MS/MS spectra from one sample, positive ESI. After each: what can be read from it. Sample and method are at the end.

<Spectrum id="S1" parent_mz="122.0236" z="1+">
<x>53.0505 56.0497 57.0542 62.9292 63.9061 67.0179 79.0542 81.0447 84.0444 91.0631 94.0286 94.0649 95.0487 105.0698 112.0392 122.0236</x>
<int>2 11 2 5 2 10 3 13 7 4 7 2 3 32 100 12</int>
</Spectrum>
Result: The ion is C6H4NO2+. Some main peaks are unassigned, so the spectrum may be mixed. Observed at 66 s.

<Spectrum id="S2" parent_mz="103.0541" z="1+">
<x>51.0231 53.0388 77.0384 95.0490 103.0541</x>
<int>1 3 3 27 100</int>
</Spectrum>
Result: The ion is C8H7+. Possibly formed in the source. Observed at 86 s.

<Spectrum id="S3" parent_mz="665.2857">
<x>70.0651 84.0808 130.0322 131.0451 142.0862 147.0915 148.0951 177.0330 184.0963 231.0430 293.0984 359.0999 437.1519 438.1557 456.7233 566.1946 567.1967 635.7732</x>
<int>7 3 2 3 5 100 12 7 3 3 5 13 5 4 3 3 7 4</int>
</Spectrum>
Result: By mass alone: 147.0915 C9H11N2+, 70.0651 C4H8N+. Observed at 191 s.

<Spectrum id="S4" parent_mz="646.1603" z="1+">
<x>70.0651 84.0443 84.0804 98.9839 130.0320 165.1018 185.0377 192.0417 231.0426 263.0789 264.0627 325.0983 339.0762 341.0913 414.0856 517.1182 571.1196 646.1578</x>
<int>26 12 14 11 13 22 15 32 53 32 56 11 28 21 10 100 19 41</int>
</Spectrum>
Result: Precursor loses C5H7NO3 to 517.1182. By mass alone: 84.0804 C5H10N+, 84.0443 C4H6NO+, 70.0651 C4H8N+. Commonly read as 70.0651 (proline immonium), though other structures fit. Observed at 192 s.

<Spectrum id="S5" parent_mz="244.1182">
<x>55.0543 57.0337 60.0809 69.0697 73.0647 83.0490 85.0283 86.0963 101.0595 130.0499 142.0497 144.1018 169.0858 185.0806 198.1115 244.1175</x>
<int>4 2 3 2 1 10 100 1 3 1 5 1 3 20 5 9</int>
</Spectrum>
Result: Candidate ion formulas, none certain: C11H18NO5+, score 0.89. Top candidate: [M+H]+ of C11H17NO5. Assuming C11H18NO5+: assigned ions: 198.1115 C10H16NO3+, 185.0806 C9H13O4+, 142.0497 C6H8NO3+, 85.0283 C4H5O2+, 83.0490 C5H7O+. Observed at 198 s.

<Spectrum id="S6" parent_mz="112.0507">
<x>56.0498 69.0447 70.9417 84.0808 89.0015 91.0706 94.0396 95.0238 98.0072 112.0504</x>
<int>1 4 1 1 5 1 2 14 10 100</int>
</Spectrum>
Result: [M+H]+ of C4H5N3O; best candidate, uncertain: Cytosine, N=c1ccnc(O)[nH]1. Observed at 203 s.
Structure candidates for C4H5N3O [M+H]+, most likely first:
- Cytosine, N=c1ccnc(O)[nH]1: 0.55
- something else: 0.45
Peak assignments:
- 112.0504 C4H6N3O+ (precursor)
- 95.0238 C4H3N2O+ (NH3 lost)
- 94.0396 C4H4N3+ (H2O lost)
- 69.0447 C3H5N2+ (HNCO lost)
- 56.0498 C3H6N+ (CN2O lost)

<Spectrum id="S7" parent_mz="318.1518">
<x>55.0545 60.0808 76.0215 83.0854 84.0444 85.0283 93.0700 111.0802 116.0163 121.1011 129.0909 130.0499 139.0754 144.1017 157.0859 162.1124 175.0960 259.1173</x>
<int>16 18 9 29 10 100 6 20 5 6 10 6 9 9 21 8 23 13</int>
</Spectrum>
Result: Candidate ion formulas, none certain: C12H25NNaO7+, score 0.12. By mass alone: 162.1124 C7H16NO3+, 144.1017 C7H14NO2+, 121.1011 C9H13+, 111.0802 C7H11O+, 93.0700 C7H9+, 85.0283 C4H5O2+, 84.0444 C4H6NO+, 83.0854 C6H11+, 60.0808 C3H10N+, 55.0545 C4H7+. Commonly read as 85.0283 (the acylcarnitine marker), though other structures fit. Observed at 215 s.

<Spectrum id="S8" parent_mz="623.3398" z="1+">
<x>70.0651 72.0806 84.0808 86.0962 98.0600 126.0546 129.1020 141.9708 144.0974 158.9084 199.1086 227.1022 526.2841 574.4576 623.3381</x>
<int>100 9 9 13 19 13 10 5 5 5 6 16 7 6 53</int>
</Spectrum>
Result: Best ion formula, uncertain: C29H47N6O9+. Observed at 230 s.
Peak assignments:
- 623.3381 C29H47N6O9+ (precursor)
- 526.2841 C24H40N5O8+ (C5H7NO lost)
- 227.1022 C10H15N2O4+
- 126.0546 C6H8NO2+
- 98.0600 C5H8NO+
- 86.0962 C5H12N+
- 84.0808 C5H10N+
- 72.0806 C4H10N+
- 70.0651 C4H8N+

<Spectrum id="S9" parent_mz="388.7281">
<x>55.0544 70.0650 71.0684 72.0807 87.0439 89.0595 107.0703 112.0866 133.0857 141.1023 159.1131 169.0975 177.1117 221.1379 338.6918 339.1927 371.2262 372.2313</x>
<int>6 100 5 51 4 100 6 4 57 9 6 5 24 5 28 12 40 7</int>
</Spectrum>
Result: By mass alone: 141.1023 C7H13N2O+, 133.0857 C6H13O3+, 107.0703 C4H11O3+, 89.0595 C4H9O2+, 72.0807 C4H10N+, 70.0650 C4H8N+, 55.0544 C4H7+. Commonly read as 133.0857 (polyethylene glycol unit), 89.0595 (polyethylene glycol unit), 70.0650 (proline immonium), though other structures fit. Observed at 231 s.

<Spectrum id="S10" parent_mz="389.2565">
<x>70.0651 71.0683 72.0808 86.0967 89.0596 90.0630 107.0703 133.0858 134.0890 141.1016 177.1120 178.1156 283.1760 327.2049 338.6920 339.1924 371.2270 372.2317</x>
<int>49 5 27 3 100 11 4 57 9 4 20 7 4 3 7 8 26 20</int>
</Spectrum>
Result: Best ion formula, uncertain: C16H38NO9+. The selected precursor is its M+1 isotope peak. Observed at 232 s.

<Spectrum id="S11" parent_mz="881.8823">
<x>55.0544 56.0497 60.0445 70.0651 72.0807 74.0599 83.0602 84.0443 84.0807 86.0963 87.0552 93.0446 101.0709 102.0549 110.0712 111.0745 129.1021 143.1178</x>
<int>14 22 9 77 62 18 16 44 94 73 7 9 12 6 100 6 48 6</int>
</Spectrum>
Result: By mass alone: 143.1178 C7H15N2O+, 110.0712 C5H8N3+, 102.0549 C4H8NO2+, 101.0709 C4H9N2O+, 93.0446 C5H5N2+, 87.0552 C3H7N2O+, 86.0963 C5H12N+, 84.0807 C5H10N+, 84.0443 C4H6NO+, 83.0602 C4H7N2+, 74.0599 C3H8NO+, 72.0807 C4H10N+, 70.0651 C4H8N+, 60.0445 C2H6NO+, 56.0497 C3H6N+, 55.0544 C4H7+. Commonly read as 110.0712 (histidine immonium), 86.0963 (leucine or isoleucine immonium), 84.0807 (lysine or pipecolate immonium), though other structures fit. Observed at 247 s.

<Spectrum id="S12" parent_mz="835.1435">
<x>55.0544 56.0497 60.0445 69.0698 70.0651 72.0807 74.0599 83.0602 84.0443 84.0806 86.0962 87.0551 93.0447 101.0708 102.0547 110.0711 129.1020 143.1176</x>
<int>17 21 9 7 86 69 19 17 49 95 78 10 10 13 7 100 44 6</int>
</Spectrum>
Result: By mass alone: 143.1176 C7H15N2O+, 110.0711 C5H8N3+, 102.0547 C4H8NO2+, 101.0708 C4H9N2O+, 93.0447 C5H5N2+, 87.0551 C3H7N2O+, 86.0962 C5H12N+, 84.0806 C5H10N+, 84.0443 C4H6NO+, 83.0602 C4H7N2+, 74.0599 C3H8NO+, 72.0807 C4H10N+, 70.0651 C4H8N+, 69.0698 C5H9+, 60.0445 C2H6NO+, 56.0497 C3H6N+, 55.0544 C4H7+. Commonly read as 110.0711 (histidine immonium), 86.0962 (leucine or isoleucine immonium), 84.0806 (lysine or pipecolate immonium), though other structures fit. Observed at 248 s.

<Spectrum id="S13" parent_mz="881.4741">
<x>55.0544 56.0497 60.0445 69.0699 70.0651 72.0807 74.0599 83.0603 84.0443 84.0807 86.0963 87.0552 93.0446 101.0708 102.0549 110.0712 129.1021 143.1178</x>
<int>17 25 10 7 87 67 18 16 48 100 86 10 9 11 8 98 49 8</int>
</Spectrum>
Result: By mass alone: 143.1178 C7H15N2O+, 110.0712 C5H8N3+, 102.0549 C4H8NO2+, 101.0708 C4H9N2O+, 93.0446 C5H5N2+, 87.0552 C3H7N2O+, 86.0963 C5H12N+, 84.0807 C5H10N+, 84.0443 C4H6NO+, 83.0603 C4H7N2+, 74.0599 C3H8NO+, 72.0807 C4H10N+, 70.0651 C4H8N+, 69.0699 C5H9+, 60.0445 C2H6NO+, 56.0497 C3H6N+, 55.0544 C4H7+. Commonly read as 110.0712 (histidine immonium), 86.0963 (leucine or isoleucine immonium), 84.0807 (lysine or pipecolate immonium), though other structures fit. Observed at 249 s.

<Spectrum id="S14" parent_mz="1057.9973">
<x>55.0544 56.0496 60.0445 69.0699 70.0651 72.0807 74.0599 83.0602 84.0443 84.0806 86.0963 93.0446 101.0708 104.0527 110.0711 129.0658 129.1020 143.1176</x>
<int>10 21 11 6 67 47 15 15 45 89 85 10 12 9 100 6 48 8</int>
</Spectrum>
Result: By mass alone: 143.1176 C7H15N2O+, 129.0658 C5H9N2O2+, 110.0711 C5H8N3+, 101.0708 C4H9N2O+, 93.0446 C5H5N2+, 86.0963 C5H12N+, 84.0806 C5H10N+, 84.0443 C4H6NO+, 83.0602 C4H7N2+, 74.0599 C3H8NO+, 72.0807 C4H10N+, 70.0651 C4H8N+, 69.0699 C5H9+, 60.0445 C2H6NO+, 56.0496 C3H6N+, 55.0544 C4H7+. Commonly read as 110.0711 (histidine immonium), 86.0963 (leucine or isoleucine immonium), 84.0806 (lysine or pipecolate immonium), though other structures fit. Observed at 250 s.

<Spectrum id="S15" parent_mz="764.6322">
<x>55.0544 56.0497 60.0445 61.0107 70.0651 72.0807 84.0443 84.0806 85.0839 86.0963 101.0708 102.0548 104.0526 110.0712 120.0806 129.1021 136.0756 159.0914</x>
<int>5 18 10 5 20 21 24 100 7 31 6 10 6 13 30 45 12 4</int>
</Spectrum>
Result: By mass alone: 110.0712 C5H8N3+, 102.0548 C4H8NO2+, 101.0708 C4H9N2O+, 86.0963 C5H12N+, 84.0806 C5H10N+, 84.0443 C4H6NO+, 72.0807 C4H10N+, 70.0651 C4H8N+, 60.0445 C2H6NO+, 56.0497 C3H6N+. Commonly read as 86.0963 (leucine or isoleucine immonium), 84.0806 (lysine or pipecolate immonium), 84.0443 (glutamate or glutamine fragment), though other structures fit. Observed at 255 s.

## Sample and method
Source: Mus musculus
Mass spectrometer: Q Exactive
Preparation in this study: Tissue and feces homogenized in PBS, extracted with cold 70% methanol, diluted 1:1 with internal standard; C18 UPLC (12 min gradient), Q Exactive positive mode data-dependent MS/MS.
Sample: material: liver; extract: 70% methanol
Dataset: BAAT knockout mouse metabolome
